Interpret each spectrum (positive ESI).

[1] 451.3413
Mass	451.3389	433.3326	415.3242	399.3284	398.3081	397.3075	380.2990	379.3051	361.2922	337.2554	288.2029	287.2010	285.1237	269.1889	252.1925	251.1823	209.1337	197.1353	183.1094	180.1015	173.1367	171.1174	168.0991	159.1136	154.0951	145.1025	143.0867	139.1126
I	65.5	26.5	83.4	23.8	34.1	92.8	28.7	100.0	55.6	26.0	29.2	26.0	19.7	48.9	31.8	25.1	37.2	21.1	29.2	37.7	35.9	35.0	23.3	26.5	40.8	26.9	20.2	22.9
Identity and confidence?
The ion is C27H47O5+. Retention time: 4.2 min.

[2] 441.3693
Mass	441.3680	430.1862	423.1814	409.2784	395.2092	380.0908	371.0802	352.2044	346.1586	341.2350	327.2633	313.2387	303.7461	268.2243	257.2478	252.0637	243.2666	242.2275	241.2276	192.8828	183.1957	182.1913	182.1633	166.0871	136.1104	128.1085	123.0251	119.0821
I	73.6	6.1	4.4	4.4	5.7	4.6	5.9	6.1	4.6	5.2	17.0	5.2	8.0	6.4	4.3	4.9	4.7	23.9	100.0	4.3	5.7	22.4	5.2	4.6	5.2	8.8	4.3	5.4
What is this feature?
Ranked ion formulas (unconfirmed): C25H49N2O4+ (score 0.28, explains 38%). Retention time: 4.2 min.

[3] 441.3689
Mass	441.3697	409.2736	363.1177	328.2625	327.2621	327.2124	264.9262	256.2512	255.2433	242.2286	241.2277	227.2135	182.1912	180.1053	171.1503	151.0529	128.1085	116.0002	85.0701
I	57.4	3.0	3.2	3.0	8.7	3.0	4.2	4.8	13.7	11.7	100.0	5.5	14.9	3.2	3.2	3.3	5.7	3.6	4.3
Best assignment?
Ranked ion formulas (unconfirmed): C25H49N2O4+ (score 0.49, explains 55%). Retention time: 4.3 min.

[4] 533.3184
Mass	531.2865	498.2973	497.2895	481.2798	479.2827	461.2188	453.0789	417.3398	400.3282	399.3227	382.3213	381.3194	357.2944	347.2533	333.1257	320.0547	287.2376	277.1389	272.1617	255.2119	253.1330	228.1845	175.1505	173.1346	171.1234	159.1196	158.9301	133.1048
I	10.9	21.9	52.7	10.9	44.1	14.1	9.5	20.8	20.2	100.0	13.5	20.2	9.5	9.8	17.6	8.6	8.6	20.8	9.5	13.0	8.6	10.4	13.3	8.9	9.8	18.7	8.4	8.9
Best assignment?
Best ion formula, uncertain: C27H49O8S+. This scan alone may not settle the call. Retention time: 4.3 min.

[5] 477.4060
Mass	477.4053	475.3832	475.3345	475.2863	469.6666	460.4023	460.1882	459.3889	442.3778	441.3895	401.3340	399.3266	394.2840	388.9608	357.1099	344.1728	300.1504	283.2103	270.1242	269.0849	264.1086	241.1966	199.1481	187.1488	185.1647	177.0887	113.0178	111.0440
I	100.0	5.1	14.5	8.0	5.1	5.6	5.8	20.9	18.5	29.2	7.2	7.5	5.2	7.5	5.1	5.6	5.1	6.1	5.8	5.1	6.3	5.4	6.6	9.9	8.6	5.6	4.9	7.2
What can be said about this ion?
Best ion formula, uncertain: C29H53N2O3+. This scan alone may not settle the call. Retention time: 4.3 min.

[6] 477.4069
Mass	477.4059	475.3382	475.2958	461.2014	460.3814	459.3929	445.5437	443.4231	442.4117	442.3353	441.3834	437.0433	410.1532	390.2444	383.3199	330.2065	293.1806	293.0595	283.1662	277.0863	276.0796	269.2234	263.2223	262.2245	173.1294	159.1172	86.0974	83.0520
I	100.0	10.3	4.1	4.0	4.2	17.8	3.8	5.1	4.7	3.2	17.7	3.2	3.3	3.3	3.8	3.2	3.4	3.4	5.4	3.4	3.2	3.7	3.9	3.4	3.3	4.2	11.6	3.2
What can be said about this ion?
Best ion formula, uncertain: C29H53N2O3+. Retention time: 4.3 min.

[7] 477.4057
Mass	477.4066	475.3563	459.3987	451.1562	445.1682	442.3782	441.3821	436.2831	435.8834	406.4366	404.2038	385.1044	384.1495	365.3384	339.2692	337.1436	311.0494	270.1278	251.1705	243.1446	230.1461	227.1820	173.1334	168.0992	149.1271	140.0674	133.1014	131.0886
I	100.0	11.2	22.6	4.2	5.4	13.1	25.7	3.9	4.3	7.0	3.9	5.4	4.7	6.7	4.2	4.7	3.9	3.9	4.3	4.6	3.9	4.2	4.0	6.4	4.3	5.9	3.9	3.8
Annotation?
Best ion formula, uncertain: C29H53N2O3+. This scan alone may not settle the call. Retention time: 4.3 min.

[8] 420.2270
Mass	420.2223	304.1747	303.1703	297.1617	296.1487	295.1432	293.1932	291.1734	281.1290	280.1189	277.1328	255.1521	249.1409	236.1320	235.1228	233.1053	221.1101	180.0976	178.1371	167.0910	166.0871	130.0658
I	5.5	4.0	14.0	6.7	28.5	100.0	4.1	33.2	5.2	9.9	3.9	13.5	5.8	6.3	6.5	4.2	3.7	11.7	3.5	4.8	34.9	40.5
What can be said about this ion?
Best ion formula, uncertain: C25H30N3O3+. Retention time: 4.3 min.
Fragment ions: m/z 130.0658 C9H8N+; m/z 166.0871 C9H12NO2+; m/z 235.1228 C16H15N2+; m/z 281.1290 C17H17N2O2+; m/z 295.1432 C18H19N2O2+; m/z 297.1617 C18H21N2O2+; m/z 303.1703 C17H23N2O3+

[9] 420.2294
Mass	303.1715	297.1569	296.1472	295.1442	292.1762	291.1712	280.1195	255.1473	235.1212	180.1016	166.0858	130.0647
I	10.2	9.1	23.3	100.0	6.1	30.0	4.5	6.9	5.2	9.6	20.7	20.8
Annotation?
Best ion formula, uncertain: C25H30N3O3+. Retention time: 4.4 min.
Fragment ions: m/z 130.0647 C9H8N+; m/z 166.0858 C9H12NO2+; m/z 180.1016 C10H14NO2+; m/z 291.1712 C16H23N2O3+; m/z 295.1442 C18H19N2O2+; m/z 303.1715 C17H23N2O3+

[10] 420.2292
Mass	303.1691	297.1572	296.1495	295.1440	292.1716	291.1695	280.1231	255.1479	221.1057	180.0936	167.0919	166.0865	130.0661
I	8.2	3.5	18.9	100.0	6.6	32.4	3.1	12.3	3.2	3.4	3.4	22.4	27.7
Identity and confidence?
Best ion formula, uncertain: C25H30N3O3+. Retention time: 4.4 min.
Fragment ions: m/z 130.0661 C9H8N+; m/z 166.0865 C9H12NO2+; m/z 291.1695 C16H23N2O3+; m/z 295.1440 C18H19N2O2+; m/z 303.1691 C17H23N2O3+

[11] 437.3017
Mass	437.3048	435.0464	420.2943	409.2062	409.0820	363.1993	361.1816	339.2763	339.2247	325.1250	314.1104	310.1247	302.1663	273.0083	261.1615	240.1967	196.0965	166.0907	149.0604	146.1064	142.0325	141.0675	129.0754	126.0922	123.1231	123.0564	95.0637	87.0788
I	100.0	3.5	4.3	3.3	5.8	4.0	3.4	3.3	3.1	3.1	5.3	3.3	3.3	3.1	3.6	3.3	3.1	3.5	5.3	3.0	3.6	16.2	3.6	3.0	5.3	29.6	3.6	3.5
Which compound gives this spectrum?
Best ion formula, uncertain: C27H42NaO3+. Another ion of the same compound would help confirm this. Retention time: 4.4 min.

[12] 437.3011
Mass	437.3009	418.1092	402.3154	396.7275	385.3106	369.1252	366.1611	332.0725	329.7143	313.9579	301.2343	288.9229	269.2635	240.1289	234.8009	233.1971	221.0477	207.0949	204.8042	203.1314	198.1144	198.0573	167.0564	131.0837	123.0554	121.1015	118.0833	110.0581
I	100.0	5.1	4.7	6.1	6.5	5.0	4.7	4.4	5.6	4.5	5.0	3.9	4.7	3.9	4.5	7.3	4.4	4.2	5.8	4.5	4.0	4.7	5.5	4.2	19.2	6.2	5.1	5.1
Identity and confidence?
Low-mass fragments fit 121.1015 C9H13+. Retention time: 4.4 min.

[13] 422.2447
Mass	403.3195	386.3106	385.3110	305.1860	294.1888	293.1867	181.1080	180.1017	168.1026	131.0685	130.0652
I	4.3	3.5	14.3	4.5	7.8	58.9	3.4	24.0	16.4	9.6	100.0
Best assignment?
Likely formula C25H31N3O3 ([M+H]+, ion C25H32N3O3+). Retention time: 4.4 min.
Fragment ions: m/z 130.0652 C9H8N+; m/z 168.1026 C9H14NO2+; m/z 180.1017 C10H14NO2+; m/z 293.1867 C16H25N2O3+; m/z 305.1860 C17H25N2O3+

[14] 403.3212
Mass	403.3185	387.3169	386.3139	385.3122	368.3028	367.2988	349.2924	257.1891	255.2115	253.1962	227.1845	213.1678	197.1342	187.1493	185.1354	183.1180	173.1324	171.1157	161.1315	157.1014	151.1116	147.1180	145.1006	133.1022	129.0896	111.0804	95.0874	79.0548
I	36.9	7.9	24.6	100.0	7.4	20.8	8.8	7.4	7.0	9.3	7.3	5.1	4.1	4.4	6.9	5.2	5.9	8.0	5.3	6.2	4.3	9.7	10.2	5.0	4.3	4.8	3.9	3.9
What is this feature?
[M+H-2H2O]+ of C26H46O5; a weak lead is CC(CCC(O)CCO)C1CCC2C3C(O)CC4CC(O)CCC4(C)C3CC(O)C12C or something close to it. Likely class: Steroids and steroid derivatives. Retention time: 4.4 min.
Fragment ions: m/z 111.0804 C7H11O+; m/z 133.1022 C10H13+; m/z 145.1006 C11H13+; m/z 147.1180 C11H15+; m/z 151.1116 C10H15O+; m/z 157.1014 C12H13+; m/z 173.1324 C13H17+; m/z 183.1180 C14H15+; m/z 187.1493 C14H19+; m/z 255.2115 C19H27+; m/z 257.1891 C18H25O+; m/z 367.2988 C26H39O+; m/z 385.3122 C26H41O2+; m/z 403.3185 C26H43O3+ precursor

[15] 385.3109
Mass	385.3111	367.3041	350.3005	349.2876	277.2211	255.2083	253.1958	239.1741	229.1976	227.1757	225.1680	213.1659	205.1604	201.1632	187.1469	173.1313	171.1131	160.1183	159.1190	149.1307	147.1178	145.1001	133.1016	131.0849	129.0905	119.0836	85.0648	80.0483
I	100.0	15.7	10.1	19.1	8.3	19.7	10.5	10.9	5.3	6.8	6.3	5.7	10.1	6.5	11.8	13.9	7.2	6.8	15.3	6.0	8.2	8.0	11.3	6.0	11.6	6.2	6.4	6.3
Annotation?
Best ion formula, uncertain: C26H41O2+. Retention time: 4.4 min.

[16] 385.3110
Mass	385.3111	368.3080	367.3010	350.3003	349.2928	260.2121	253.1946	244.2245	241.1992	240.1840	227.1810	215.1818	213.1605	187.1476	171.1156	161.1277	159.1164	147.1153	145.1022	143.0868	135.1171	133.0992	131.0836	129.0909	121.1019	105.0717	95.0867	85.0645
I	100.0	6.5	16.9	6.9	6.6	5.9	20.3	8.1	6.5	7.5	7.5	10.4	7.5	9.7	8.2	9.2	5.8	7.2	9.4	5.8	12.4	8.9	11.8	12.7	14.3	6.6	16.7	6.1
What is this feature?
Best ion formula, uncertain: C26H41O2+. Retention time: 4.4 min.

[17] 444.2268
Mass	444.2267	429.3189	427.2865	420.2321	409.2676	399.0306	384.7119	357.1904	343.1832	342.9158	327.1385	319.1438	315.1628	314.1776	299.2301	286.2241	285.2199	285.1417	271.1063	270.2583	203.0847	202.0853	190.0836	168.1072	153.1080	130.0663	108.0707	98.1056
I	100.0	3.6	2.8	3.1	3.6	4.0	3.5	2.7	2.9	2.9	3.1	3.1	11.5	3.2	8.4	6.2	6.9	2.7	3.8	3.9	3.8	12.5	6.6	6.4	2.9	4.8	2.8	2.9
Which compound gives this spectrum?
The ion is C25H31N3NaO3+. Another ion of the same compound would help confirm this. Retention time: 4.4 min.

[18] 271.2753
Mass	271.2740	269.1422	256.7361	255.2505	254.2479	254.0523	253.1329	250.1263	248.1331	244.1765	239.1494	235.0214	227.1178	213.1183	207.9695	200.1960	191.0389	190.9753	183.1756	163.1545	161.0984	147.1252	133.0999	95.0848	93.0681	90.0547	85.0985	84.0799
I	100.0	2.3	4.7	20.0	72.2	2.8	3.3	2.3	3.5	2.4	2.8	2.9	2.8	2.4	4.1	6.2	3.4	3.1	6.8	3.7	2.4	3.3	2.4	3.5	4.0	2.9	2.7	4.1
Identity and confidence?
[M+H]+ of C16H34N2O; a weak lead is putrescine-C12:0, CCCCCCCCCCCC(=O)NCCCCN or something close to it. This scan alone may not settle the call. Retention time: 4.5 min.
Fragment ions: m/z 95.0848 C7H11+; m/z 183.1756 C12H23O+; m/z 254.2479 C16H32NO+; m/z 271.2740 C16H35N2O+ precursor

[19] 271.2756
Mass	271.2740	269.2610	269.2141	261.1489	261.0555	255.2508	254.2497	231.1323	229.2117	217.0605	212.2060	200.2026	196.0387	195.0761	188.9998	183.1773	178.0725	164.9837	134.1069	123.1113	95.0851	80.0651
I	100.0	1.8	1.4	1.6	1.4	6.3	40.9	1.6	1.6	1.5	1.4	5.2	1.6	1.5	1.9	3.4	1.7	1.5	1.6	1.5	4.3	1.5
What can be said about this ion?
[M+H]+ of C16H34N2O; a weak lead is putrescine-C12:0, CCCCCCCCCCCC(=O)NCCCCN or something close to it. This scan alone may not settle the call. Retention time: 4.5 min.
Fragment ions: m/z 95.0851 C7H11+; m/z 254.2497 C16H32NO+; m/z 271.2740 C16H35N2O+ precursor

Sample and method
Organism or sample type: Homo sapiens
Instrument: impact
Preparation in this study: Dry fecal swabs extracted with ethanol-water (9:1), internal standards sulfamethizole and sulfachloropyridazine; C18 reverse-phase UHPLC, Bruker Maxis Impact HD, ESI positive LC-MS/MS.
Sample: time: day 2; clinical group: healthy; method: C18 reverse phase, ESI positive, Maxis Impact HD; material: feces; extract: ethanol-water (9:1)
Dataset: Malawi Legume Study
